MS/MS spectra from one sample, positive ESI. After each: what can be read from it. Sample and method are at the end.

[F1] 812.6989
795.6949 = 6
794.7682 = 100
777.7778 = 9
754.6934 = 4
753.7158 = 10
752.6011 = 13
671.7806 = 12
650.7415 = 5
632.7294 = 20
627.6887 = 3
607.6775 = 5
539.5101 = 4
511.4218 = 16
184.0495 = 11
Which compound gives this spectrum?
Ion formula probably C48H94NO8+. A better scan would help confirm this. Much of the strong signal is not assigned to this ion. Elutes at 24.6 min.

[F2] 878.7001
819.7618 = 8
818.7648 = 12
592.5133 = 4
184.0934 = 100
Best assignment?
Ion formula probably C52H97NO7P+. A better scan would help confirm this. Elutes at 24.0 min.

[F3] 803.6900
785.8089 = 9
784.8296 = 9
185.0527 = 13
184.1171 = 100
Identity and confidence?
Ion formula probably C46H94N2O6P+. What was isolated is the M+2 isotope of that ion. Elutes at 23.9 min.

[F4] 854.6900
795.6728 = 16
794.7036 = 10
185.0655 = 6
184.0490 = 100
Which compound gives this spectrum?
Ion formula probably C50H95NO7P+. What was isolated is the M+2 isotope of that ion. (p = 0.59). Elutes at 24.0 min.

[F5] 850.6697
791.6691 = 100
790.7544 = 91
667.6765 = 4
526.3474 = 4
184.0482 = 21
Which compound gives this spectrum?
Ion formula probably C50H93NO7P+. A better scan would help confirm this. Elutes at 23.8 min.

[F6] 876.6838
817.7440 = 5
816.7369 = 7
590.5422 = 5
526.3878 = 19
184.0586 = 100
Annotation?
Ion formula probably C52H95NO7P+. A better scan would help confirm this. Elutes at 23.7 min.

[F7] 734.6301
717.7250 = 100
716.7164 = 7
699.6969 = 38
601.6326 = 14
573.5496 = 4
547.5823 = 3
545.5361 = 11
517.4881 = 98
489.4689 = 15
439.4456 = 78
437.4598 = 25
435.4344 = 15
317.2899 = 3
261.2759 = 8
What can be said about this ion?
Ion formula C45H84NO6+; adduct and structure open. A better scan would help confirm this. Much of the strong signal is not assigned to this ion. Elutes at 24.8 min.

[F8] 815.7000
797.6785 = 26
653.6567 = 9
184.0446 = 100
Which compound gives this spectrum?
Ion formula probably C47H96N2O6P+. (p = 0.72). Elutes at 24.7 min.

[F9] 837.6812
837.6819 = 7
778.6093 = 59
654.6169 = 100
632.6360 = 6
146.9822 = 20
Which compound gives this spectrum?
Probably SM 42:1;O2, C47H95N2O6P, as [M+Na]+. (p = 0.83). Elutes at 23.6 min.
Peaks: 146.9822 C2H5NaO4P+ | 632.6360 C42H82NO2+ | 778.6093 C44H86NNaO6P+ (C3H9N lost) | 837.6819 precursor

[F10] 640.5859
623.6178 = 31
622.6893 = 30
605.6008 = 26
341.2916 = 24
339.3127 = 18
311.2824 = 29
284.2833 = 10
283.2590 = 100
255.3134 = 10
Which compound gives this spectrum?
Ion formula probably C39H78NO5+. Much of the strong signal is not assigned to this ion. Elutes at 24.3 min.

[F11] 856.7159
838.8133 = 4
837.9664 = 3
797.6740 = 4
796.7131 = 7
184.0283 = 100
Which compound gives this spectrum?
Ion formula probably C50H99NO7P+. A better scan would help confirm this. (p = 0.79). Elutes at 24.7 min.
Peaks: 184.0283 C8H9O3P+•

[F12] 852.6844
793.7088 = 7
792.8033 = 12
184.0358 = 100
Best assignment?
Ion formula probably C50H95NO7P+. Elutes at 23.9 min.

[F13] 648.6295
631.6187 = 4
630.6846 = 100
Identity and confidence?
Ion formula C42H82NO3+; adduct and structure open. A better scan would help confirm this. Much of the strong signal is not assigned to this ion. Elutes at 24.5 min.

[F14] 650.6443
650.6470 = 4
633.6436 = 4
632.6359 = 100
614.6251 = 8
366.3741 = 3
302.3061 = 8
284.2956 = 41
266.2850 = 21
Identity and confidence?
Tentatively the lipid Cer 42:1;O2 (C42H83NO3, [M+H]+). (p = 0.67). Elutes at 24.7 min.
Peaks: 266.2850 C18H36N+ | 284.2956 C18H38NO+ | 302.3061 C18H40NO2+ | 614.6251 C42H80NO+ (2 H2O lost) | 632.6359 C42H82NO2+ (H2O lost) | 650.6470 precursor

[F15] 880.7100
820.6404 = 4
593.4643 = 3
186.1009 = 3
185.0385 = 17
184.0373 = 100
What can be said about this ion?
Ion formula probably C52H97NO7P+. What was isolated is the M+2 isotope of that ion. (p = 0.51). Elutes at 23.9 min.

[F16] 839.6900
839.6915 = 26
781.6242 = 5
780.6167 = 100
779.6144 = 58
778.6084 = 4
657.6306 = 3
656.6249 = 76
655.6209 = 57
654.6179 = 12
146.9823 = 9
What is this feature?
Tentatively the lipid SM 42:1;O2 (C47H95N2O6P, [M+Na]+). What was isolated is the M+2 isotope of that ion. (p = 0.66). Elutes at 24.2 min.

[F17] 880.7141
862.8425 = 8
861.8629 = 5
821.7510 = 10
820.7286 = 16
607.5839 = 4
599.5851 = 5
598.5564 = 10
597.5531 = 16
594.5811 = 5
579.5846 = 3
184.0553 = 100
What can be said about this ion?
Ion formula probably C52H99NO7P+. A better scan would help confirm this. Elutes at 24.8 min.

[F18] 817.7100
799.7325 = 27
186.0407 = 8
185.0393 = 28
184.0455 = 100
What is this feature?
Ion formula probably C47H98N2O6P+. A better scan would help confirm this. Much of the strong signal is not assigned to this ion. Elutes at 24.3 min.

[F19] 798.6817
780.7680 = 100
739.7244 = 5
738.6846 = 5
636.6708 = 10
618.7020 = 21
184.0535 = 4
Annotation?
Ion formula C47H92NO8+; adduct and structure open. A better scan would help confirm this. Much of the strong signal is not assigned to this ion. Elutes at 24.0 min.

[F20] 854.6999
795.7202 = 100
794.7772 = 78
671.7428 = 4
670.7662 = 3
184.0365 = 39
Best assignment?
Ion formula probably C50H97NO7P+. A better scan would help confirm this. Much of the strong signal is not assigned to this ion. Elutes at 24.1 min.

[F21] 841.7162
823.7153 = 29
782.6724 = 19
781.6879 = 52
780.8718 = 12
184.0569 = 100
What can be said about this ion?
Ion formula probably C49H98N2O6P+. A better scan would help confirm this. Elutes at 24.3 min.

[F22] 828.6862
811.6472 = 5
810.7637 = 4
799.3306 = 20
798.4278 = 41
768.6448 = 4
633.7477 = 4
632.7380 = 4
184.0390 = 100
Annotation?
Probably PC O-40:2, C48H94NO7P, as [M+H]+. A better scan would help confirm this. (p = 0.90). Elutes at 24.2 min.
Peaks: 184.0390 C11H6NO2+

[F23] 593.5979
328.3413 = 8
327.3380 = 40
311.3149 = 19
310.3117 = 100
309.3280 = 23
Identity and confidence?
Likely CCCCCCCCCCCCCCCCCC(=O)NCCNC(=O)CCCCCCCCCCCCCCCCC or a close isomer (C38H76N2O2, [M+H]+). Class: Fatty Acyls. (p = 0.75). Elutes at 23.9 min.
Candidates for C38H76N2O2 [M+H]+, with the chance of each: CCCCCCCCCCCCCCCCCC(=O)NCCNC(=O)CCCCCCCCCCCCCCCCC (75%) | none of these (25%)
Peaks: 309.3280 C20H41N2+ | 310.3117 C20H40NO+ | 327.3380 C20H43N2O+

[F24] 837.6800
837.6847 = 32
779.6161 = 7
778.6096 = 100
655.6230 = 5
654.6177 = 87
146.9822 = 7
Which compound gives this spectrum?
Probably SM 42:1;O2, C47H95N2O6P, as [M+Na]+. (p = 0.78). Elutes at 24.4 min.
Peaks: 146.9822 C2H5NaO4P+ | 778.6096 C44H86NNaO6P+ (C3H9N lost) | 837.6847 precursor

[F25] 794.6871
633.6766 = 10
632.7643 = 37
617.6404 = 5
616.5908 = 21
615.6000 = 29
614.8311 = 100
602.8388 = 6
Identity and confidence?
Ion formula C48H92NO7+; adduct and structure open. A better scan would help confirm this. Much of the strong signal is not assigned to this ion. Elutes at 24.4 min.

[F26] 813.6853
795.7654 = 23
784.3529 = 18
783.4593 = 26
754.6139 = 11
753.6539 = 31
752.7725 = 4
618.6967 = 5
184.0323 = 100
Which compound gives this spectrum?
C47H94N2O6P+; most likely C47H93N2O6P as [M+H]+. No structure assigned. A better scan would help confirm this. (p = 0.79). Elutes at 23.7 min.
Peaks: 753.6539 C46H90O5P+ (CH4N2O lost) | 754.6139 C44H85NO6P+ (C3H9N lost)

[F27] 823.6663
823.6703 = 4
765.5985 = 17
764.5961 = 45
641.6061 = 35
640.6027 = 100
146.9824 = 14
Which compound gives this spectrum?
C46H93N2NaO6P+; most likely C46H93N2O6P as [M+Na]+. No structure assigned. Class: Sphingolipids. (p = 0.90). Elutes at 23.7 min.
Peaks: 146.9824 C2H5NaO4P+ | 764.5961 C43H84NNaO6P+ (C3H9N lost) | 823.6703 precursor

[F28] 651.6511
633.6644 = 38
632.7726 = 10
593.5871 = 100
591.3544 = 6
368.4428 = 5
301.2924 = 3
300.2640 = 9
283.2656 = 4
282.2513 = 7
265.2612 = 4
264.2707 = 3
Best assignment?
Reads as inorganic or metal-containing ion. A better scan would help confirm this. (p = 0.78). Elutes at 23.9 min.

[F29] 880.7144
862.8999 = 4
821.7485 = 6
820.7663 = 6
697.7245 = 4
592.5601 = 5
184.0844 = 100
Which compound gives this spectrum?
Ion formula probably C52H99NO7P+. A better scan would help confirm this. Elutes at 24.2 min.

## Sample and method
Acquired on: LTQ Velos ETD
Sample: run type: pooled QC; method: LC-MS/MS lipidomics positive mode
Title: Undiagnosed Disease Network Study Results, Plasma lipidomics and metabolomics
